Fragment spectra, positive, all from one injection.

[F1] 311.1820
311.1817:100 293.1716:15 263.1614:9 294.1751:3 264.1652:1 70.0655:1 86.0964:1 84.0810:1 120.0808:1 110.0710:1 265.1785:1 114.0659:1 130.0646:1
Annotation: Ion formula probably C15H28NaO5+. Confidence 0.58. Retention 2.1 min.
Annotated peaks: m/z 263.1614 C14H24NaO3+ (loss of CH4O2); m/z 265.1785 C14H26NaO3+ (loss of CH2O2); m/z 293.1716 C15H26NaO4+ (loss of H2O); m/z 311.1817 C15H28NaO5+ (precursor)

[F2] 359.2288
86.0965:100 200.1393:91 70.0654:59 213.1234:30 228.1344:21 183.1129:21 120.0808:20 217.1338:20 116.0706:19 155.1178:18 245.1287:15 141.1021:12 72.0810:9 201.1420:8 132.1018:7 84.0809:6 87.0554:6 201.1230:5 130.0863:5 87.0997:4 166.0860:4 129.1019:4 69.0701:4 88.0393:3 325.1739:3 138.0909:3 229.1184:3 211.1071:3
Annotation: [M+H]+ of C16H30N4O5; a weak lead is Asn-Leu-Ile, CCC(C)C(NC(=O)C(CC(C)C)NC(=O)C(N)CC(N)=O)C(=O)O or something close to it. Confidence 0.52. Retention 2.2 min.
Annotated peaks: m/z 70.0654 C4H8N+; m/z 72.0810 C4H10N+; m/z 84.0809 C5H10N+; m/z 86.0965 C5H12N+; m/z 87.0554 C3H7N2O+; m/z 116.0706 C5H10NO2+; m/z 120.0808 C8H10N+; m/z 130.0863 C6H12NO2+; m/z 132.1018 C6H14NO2+; m/z 141.1021 C7H13N2O+; m/z 155.1178 C8H15N2O+; m/z 183.1129 C9H15N2O2+; m/z 200.1393 C9H18N3O2+; m/z 201.1230 C9H17N2O3+; m/z 213.1234 C10H17N2O3+; m/z 217.1338 C13H17N2O+; m/z 228.1344 C10H18N3O3+; m/z 245.1287 C14H17N2O2+

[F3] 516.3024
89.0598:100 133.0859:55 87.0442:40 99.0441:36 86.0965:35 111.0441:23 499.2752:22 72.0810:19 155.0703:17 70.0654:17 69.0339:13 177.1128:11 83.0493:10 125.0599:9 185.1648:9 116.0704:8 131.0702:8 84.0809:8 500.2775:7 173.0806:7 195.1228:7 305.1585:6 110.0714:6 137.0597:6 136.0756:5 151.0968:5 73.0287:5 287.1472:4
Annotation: Ion formula probably C22H46NO12+. Confidence 0.69. Retention 2.2 min.
Annotated peaks: m/z 69.0339 C4H5O+; m/z 73.0287 C3H5O2+; m/z 83.0493 C5H7O+; m/z 87.0442 C4H7O2+; m/z 89.0598 C4H9O2+; m/z 99.0441 C5H7O2+; m/z 111.0441 C6H7O2+; m/z 125.0599 C7H9O2+; m/z 131.0702 C6H11O3+; m/z 133.0859 C6H13O3+; m/z 137.0597 C8H9O2+; m/z 151.0968 C6H15O4+; m/z 155.0703 C8H11O3+; m/z 173.0806 C8H13O4+; m/z 177.1128 C8H17O4+; m/z 195.1228 C8H19O5+; m/z 499.2752 C22H43O12+ (loss of NH3)

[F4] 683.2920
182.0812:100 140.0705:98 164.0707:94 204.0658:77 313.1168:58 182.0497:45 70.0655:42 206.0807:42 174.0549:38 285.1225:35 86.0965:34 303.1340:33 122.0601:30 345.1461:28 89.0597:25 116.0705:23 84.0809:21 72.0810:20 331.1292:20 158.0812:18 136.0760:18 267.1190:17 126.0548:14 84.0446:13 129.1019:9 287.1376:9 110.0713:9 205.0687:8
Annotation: Low-mass fragments fit 136.0760 C8H10NO+, 116.0705 C5H10NO2+, 89.0597 C4H9O2+, 86.0965 C5H12N+, 84.0809 C5H10N+, 84.0446 C4H6NO+, 72.0810 C4H10N+, 70.0655 C4H8N+. Commonly read as 136.0760 (tyrosine immonium), 89.0597 (polyethylene glycol unit), 86.0965 (leucine or isoleucine immonium), though other structures fit. Retention 2.2 min.

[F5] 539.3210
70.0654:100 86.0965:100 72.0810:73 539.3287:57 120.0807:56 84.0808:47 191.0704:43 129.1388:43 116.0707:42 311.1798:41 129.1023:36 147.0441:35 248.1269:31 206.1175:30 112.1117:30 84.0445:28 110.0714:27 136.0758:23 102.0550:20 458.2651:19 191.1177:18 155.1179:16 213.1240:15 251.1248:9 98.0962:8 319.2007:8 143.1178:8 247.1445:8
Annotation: Low-mass fragments fit 129.1388 C7H17N2+, 120.0807 C8H10N+, 116.0707 C5H10NO2+, 112.1117 C7H14N+, 102.0550 C4H8NO2+, 98.0962 C6H12N+, 86.0965 C5H12N+, 84.0808 C5H10N+, 84.0445 C4H6NO+, 72.0810 C4H10N+, 70.0654 C4H8N+. Commonly read as 120.0807 (phenylalanine immonium), 86.0965 (leucine or isoleucine immonium), 84.0808 (lysine or pipecolate immonium), though other structures fit. Retention 2.2 min.

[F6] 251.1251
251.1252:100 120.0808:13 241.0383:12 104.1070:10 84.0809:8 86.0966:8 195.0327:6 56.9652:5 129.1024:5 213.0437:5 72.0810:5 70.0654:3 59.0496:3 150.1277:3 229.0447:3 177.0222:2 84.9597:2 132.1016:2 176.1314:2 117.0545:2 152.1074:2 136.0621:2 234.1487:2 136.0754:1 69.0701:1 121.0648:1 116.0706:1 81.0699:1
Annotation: Low-mass fragments fit 120.0808 C8H10N+, 117.0545 C5H9O3+, 116.0706 C5H10NO2+, 104.1070 C5H14NO+, 86.0966 C5H12N+, 84.0809 C5H10N+, 81.0699 C6H9+, 72.0810 C4H10N+, 70.0654 C4H8N+, 69.0701 C5H9+, 59.0496 C3H7O+. Commonly read as 120.0808 (phenylalanine immonium), 104.1070 (choline), 86.0966 (leucine or isoleucine immonium), though other structures fit. Retention 2.2 min.

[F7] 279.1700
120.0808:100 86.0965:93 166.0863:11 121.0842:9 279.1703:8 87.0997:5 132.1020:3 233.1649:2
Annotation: [M+H]+ of C15H22N2O3; a weak lead is H-Leu-Phe-OH, CC(C)CC(N)C(=O)NC(Cc1ccccc1)C(=O)O or something close to it. Likely class: Carboxylic acids and derivatives. Confidence 0.53. Retention 2.2 min.
Chance of each structure for C15H22N2O3 [M+H]+: 53% H-Leu-Phe-OH, CC(C)CC(N)C(=O)NC(Cc1ccccc1)C(=O)O; 6% H-Ile-Phe, CCC(C)C(N)C(=O)NC(Cc1ccccc1)C(=O)O; 41% other
Annotated peaks: m/z 86.0965 C5H12N+; m/z 120.0808 C8H10N+; m/z 166.0863 C9H12NO2+; m/z 279.1703 C15H23N2O3+ (precursor)

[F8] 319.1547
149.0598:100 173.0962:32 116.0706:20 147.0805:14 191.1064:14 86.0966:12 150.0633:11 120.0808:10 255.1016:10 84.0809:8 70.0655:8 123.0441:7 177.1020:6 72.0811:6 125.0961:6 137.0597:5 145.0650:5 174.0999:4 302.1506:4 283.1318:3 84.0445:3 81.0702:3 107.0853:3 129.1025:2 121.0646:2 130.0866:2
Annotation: Losses from the precursor: C6H10O4 to 173.0962. Low-mass fragments fit 120.0808 C8H10N+, 116.0706 C5H10NO2+, 86.0966 C5H12N+, 84.0809 C5H10N+, 72.0811 C4H10N+, 70.0655 C4H8N+. Retention 2.1 min.

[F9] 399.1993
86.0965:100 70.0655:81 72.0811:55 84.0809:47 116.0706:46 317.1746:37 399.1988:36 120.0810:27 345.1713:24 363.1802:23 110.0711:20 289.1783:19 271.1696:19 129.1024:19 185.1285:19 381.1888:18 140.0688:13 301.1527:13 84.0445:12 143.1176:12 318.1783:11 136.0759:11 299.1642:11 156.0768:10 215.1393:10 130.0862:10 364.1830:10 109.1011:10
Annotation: Losses from the precursor: H2O to 381.1888, 2 H2O to 363.1802. Low-mass fragments fit 129.1024 C6H13N2O+, 120.0810 C8H10N+, 116.0706 C5H10NO2+, 110.0711 C5H8N3+, 109.1011 C8H13+, 86.0965 C5H12N+, 84.0809 C5H10N+, 84.0445 C4H6NO+, 72.0811 C4H10N+, 70.0655 C4H8N+. Commonly read as 120.0810 (phenylalanine immonium), 110.0711 (histidine immonium), 86.0965 (leucine or isoleucine immonium), though other structures fit. Retention 2.2 min.

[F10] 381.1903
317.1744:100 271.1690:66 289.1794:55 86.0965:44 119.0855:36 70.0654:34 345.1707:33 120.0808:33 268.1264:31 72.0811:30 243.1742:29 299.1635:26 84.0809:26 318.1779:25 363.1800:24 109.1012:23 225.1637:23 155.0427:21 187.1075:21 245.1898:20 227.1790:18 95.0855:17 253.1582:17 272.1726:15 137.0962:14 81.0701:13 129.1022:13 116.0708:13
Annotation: Losses from the precursor: H2O to 363.1800, 2 H2O to 345.1707, CH2O2 + H2O to 317.1744. Low-mass fragments fit 120.0808 C8H10N+, 119.0855 C9H11+, 116.0708 C5H10NO2+, 109.1012 C8H13+, 95.0855 C7H11+, 86.0965 C5H12N+, 84.0809 C5H10N+, 81.0701 C6H9+, 72.0811 C4H10N+, 70.0654 C4H8N+. Commonly read as 120.0808 (phenylalanine immonium), 86.0965 (leucine or isoleucine immonium), 84.0809 (lysine or pipecolate immonium), though other structures fit. Retention 2.2 min.

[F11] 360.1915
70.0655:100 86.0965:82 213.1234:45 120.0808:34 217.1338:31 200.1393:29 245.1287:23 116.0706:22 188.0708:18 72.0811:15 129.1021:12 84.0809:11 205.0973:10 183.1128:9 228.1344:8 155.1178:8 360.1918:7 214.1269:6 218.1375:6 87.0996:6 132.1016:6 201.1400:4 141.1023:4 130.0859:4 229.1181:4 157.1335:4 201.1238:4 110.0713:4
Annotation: Likely Phe-Pro-Pro, NC(Cc1ccccc1)C(=O)N1CCCC1C(=O)N1CCCC1C(=O)O or a close isomer (C19H25N3O4, [M+H]+). Likely class: Polypeptides. Confidence 0.74. Retention 2.2 min.
Chance of each structure for C19H25N3O4 [M+H]+: 74% Phe-Pro-Pro, NC(Cc1ccccc1)C(=O)N1CCCC1C(=O)N1CCCC1C(=O)O; 26% other
Annotated peaks: m/z 70.0655 C4H8N+; m/z 72.0811 C4H10N+; m/z 84.0809 C5H10N+; m/z 86.0965 C5H12N+; m/z 116.0706 C5H10NO2+; m/z 120.0808 C8H10N+; m/z 129.1021 C6H13N2O+; m/z 130.0859 C6H12NO2+; m/z 132.1016 C6H14NO2+; m/z 141.1023 C7H13N2O+; m/z 155.1178 C8H15N2O+; m/z 157.1335 C8H17N2O+; m/z 183.1128 C9H15N2O2+; m/z 188.0708 C11H10NO2+; m/z 200.1393 C9H18N3O2+; m/z 205.0973 C11H13N2O2+; m/z 213.1234 C10H17N2O3+; m/z 217.1338 C13H17N2O+; m/z 228.1344 C10H18N3O3+; m/z 229.1181 C10H17N2O4+; m/z 245.1287 C14H17N2O2+; m/z 360.1918 C19H26N3O4+ (precursor)

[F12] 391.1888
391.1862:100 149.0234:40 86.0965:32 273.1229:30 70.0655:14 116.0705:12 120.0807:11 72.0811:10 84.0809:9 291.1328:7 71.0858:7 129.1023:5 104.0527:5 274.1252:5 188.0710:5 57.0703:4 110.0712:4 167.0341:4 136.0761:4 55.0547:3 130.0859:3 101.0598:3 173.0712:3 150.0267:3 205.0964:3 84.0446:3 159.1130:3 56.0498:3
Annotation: Formula candidates: C17H31N2O6S+ (97% of fragment height). Low-mass fragments fit 136.0761 C8H10NO+, 120.0807 C8H10N+, 116.0705 C5H10NO2+, 86.0965 C5H12N+, 84.0809 C5H10N+, 84.0446 C4H6NO+, 72.0811 C4H10N+, 71.0858 C5H11+, 70.0655 C4H8N+, 57.0703 C4H9+, 56.0498 C3H6N+, 55.0547 C4H7+. Commonly read as 120.0807 (phenylalanine immonium), 86.0965 (leucine or isoleucine immonium), 84.0809 (lysine or pipecolate immonium), though other structures fit. Retention 2.2 min.

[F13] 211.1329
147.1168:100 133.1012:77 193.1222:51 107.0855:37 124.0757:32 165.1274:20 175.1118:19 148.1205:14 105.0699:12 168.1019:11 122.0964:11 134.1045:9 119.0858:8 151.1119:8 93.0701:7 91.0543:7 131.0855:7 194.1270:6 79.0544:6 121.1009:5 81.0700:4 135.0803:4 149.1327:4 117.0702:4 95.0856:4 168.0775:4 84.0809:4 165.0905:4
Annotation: A weak lead: FA 12:3;O, C12H18O3, [M+H]+. Confidence 0.52. Retention 2.2 min.
Annotated peaks: m/z 79.0544 C6H7+; m/z 81.0700 C6H9+; m/z 91.0543 C7H7+; m/z 93.0701 C7H9+; m/z 95.0856 C7H11+; m/z 105.0699 C8H9+; m/z 107.0855 C8H11+; m/z 117.0702 C9H9+ (loss of C3H10O3); m/z 119.0858 C9H11+ (loss of C3H8O3); m/z 121.1009 C9H13+ (loss of C3H6O3); m/z 131.0855 C10H11+ (loss of C2H8O3); m/z 133.1012 C10H13+ (loss of C2H6O3); m/z 135.0803 C9H11O+ (loss of C3H8O2); m/z 147.1168 C11H15+ (loss of CH2O2 + H2O); m/z 149.1327 C11H17+ (loss of CH2O3); m/z 151.1119 C10H15O+ (loss of C2H4O2); m/z 165.1274 C11H17O+ (loss of CH2O2); m/z 175.1118 C12H15O+ (loss of 2 H2O); m/z 193.1222 C12H17O2+ (loss of H2O)

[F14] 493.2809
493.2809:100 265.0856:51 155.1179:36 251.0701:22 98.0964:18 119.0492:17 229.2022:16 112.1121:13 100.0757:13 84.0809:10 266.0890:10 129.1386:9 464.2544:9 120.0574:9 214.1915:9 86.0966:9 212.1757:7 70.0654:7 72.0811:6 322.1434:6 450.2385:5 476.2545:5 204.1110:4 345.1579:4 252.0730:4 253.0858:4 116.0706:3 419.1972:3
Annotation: [M+H]+ of C28H36N4O4; a weak lead is O=C1C2c3cc(ccc3OC2c2ccc(O)cc2)C2CC(O)=NCCCN1CCCCNCCCN2 or something close to it. Confidence 0.51. Retention 2.1 min.
Chance of each structure for C28H36N4O4 [M+H]+: 35% O=C1C2c3cc(ccc3OC2c2ccc(O)cc2)C2CC(O)=NCCCN1CCCCNCCCN2; 12% O=C1CC2NCCCNCCCCN(CCCN1)C(=O)C=Cc1ccc(O)c(c1)Oc1ccc2cc1; 11% O=C1CC2NCCCNCCCCN(CCCN1)C(=O)C1c3c(cccc32)OC1c1ccc(O)cc1; 6% O=C1CC2NCCCCNCCCN(CCCN1)C(=O)C1c3cc2ccc3OC1c1ccc(O)cc1; 36% other
Annotated peaks: m/z 70.0654 C4H8N+; m/z 72.0811 C4H10N+; m/z 84.0809 C5H10N+; m/z 86.0966 C5H12N+; m/z 98.0964 C6H12N+; m/z 100.0757 C5H10NO+; m/z 112.1121 C7H14N+; m/z 116.0706 C5H10NO2+; m/z 119.0492 C8H7O+; m/z 120.0574 C8H8O+•; m/z 129.1386 C7H17N2+; m/z 155.1179 C8H15N2O+; m/z 212.1757 C11H22N3O+; m/z 214.1915 C11H24N3O+; m/z 229.2022 C11H25N4O+; m/z 251.0701 C16H11O3+; m/z 253.0858 C16H13O3+; m/z 265.0856 C17H13O3+; m/z 322.1434 C20H20NO3+; m/z 419.1972 C25H27N2O4+ (loss of C3H10N2); m/z 450.2385 C26H32N3O4+ (loss of C2H5N); m/z 464.2544 C27H34N3O4+ (loss of CH3N); m/z 476.2545 C28H34N3O4+ (loss of NH3); m/z 493.2809 C28H37N4O4+ (precursor)

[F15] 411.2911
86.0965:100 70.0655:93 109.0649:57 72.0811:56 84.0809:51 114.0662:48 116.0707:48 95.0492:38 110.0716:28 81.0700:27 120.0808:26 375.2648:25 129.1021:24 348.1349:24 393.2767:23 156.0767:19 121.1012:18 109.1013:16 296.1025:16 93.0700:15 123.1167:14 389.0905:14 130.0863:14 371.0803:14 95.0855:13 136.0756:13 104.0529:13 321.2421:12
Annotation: Low-mass fragments fit 123.1167 C9H15+, 121.1012 C9H13+, 120.0808 C8H10N+, 116.0707 C5H10NO2+, 109.1013 C8H13+, 95.0855 C7H11+, 93.0700 C7H9+, 86.0965 C5H12N+, 84.0809 C5H10N+, 81.0700 C6H9+, 72.0811 C4H10N+, 70.0655 C4H8N+. Commonly read as 120.0808 (phenylalanine immonium), 86.0965 (leucine or isoleucine immonium), 84.0809 (lysine or pipecolate immonium), though other structures fit. Retention 2.2 min.

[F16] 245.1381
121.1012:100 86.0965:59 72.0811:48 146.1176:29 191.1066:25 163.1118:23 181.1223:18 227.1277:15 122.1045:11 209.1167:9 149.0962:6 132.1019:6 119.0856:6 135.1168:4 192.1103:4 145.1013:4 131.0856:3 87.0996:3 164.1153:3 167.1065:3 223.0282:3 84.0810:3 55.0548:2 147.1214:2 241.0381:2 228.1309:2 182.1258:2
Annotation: Losses from the precursor: H2O to 227.1277, 3 H2O to 191.1066, CH2O2 + H2O to 181.1223. Low-mass fragments fit 121.1012 C9H13+, 86.0965 C5H12N+, 72.0811 C4H10N+. Commonly read as 86.0965 (leucine or isoleucine immonium), though other structures fit. Retention 2.2 min.

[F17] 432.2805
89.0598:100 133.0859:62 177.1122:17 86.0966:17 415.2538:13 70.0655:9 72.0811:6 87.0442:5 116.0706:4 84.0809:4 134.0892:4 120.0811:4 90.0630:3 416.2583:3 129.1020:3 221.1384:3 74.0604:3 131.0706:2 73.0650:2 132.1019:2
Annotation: [M+NH4]+ of C18H38O10, probably Nonaethylene glycol, OCCOCCOCCOCCOCCOCCOCCOCCOCCO. Likely class: Organooxygen compounds. Confidence 0.83. Retention 2.1 min.
Chance of each structure for C18H38O10 [M+NH4]+: 83% Nonaethylene glycol, OCCOCCOCCOCCOCCOCCOCCOCCOCCO; 17% other
Annotated peaks: m/z 87.0442 C4H7O2+; m/z 89.0598 C4H9O2+ from *CCOCCO; m/z 133.0859 C6H13O3+ from *CCOCCOCCO; m/z 177.1122 C8H17O4+ from *CCOCCOCCOCCO; m/z 415.2538 C18H39O10+ (loss of NH3)

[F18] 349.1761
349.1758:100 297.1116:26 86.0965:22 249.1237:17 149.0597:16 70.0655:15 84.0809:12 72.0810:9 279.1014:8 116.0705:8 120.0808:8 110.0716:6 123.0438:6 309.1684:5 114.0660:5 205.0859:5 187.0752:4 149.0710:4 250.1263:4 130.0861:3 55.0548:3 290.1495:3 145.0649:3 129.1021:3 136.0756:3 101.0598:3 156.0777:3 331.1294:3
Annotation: Ion formula probably C18H25N2O5+. This scan alone may not settle the call. Confidence 0.89. Retention 2.2 min.
Annotated peaks: m/z 55.0548 C4H7+; m/z 70.0655 C4H8N+; m/z 72.0810 C4H10N+; m/z 84.0809 C5H10N+; m/z 86.0965 C5H12N+; m/z 101.0598 C5H9O2+; m/z 116.0705 C5H10NO2+; m/z 120.0808 C8H10N+; m/z 123.0438 C7H7O2+; m/z 129.1021 C6H13N2O+; m/z 130.0861 C6H12NO2+; m/z 136.0756 C8H10NO+; m/z 145.0649 C10H9O+; m/z 149.0597 C9H9O2+; m/z 149.0710 C8H9N2O+; m/z 187.0752 C12H11O2+; m/z 205.0859 C12H13O3+; m/z 249.1237 C13H17N2O3+; m/z 290.1495 C17H22O4+•; m/z 309.1684 C17H25O5+ (loss of CN2); m/z 349.1758 C18H25N2O5+ (precursor)

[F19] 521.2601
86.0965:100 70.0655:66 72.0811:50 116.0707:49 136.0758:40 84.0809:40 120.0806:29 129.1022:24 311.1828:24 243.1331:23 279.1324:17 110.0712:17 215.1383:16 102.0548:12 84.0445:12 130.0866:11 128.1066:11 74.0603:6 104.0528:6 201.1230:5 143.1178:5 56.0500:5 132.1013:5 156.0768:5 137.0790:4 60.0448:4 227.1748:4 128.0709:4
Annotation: Ion formula probably C25H37N4O8+. The call may need more than this one scan. Confidence 0.60. Retention 2.1 min.
Chance of each structure for C25H36N4O8 [M+H]+: 8% CCC(C)C(NC(=O)C1CCCN1C(=O)C(N)Cc1ccc(O)cc1)C(=O)NC(CCC(=O)O)C(=O)O (in silico); 3% CC(C)CC(NC(=O)C1CCCN1C(=O)C(N)Cc1ccc(O)cc1)C(=O)NC(CCC(=O)O)C(=O)O (in silico); 89% other
Annotated peaks: m/z 56.0500 C3H6N+; m/z 60.0448 C2H6NO+; m/z 70.0655 C4H8N+; m/z 72.0811 C4H10N+; m/z 74.0603 C3H8NO+; m/z 84.0445 C4H6NO+; m/z 84.0809 C5H10N+; m/z 86.0965 C5H12N+; m/z 102.0548 C4H8NO2+; m/z 110.0712 C5H8N3+; m/z 116.0707 C5H10NO2+; m/z 120.0806 C8H10N+; m/z 128.0709 C6H10NO2+; m/z 128.1066 C7H14NO+; m/z 129.1022 C6H13N2O+; m/z 130.0866 C6H12NO2+; m/z 132.1013 C6H14NO2+; m/z 136.0758 C8H10NO+; m/z 143.1178 C7H15N2O+; m/z 156.0768 C6H10N3O2+; m/z 201.1230 C9H17N2O3+; m/z 215.1383 C10H19N2O3+; m/z 227.1748 C12H23N2O2+; m/z 243.1331 C11H19N2O4+; m/z 279.1324 C14H19N2O4+; m/z 311.1828 C12H27N2O7+

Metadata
Organism or sample type: Mus musculus
Mass spectrometer: Q Exactive
Preparation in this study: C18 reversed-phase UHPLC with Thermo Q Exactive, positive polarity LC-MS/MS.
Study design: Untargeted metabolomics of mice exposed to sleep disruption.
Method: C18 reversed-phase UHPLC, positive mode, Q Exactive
Treatment: sleep disruption (group not specified)
Strain: C57BL/6N
Data set: ONR MouseStudy
MassIVE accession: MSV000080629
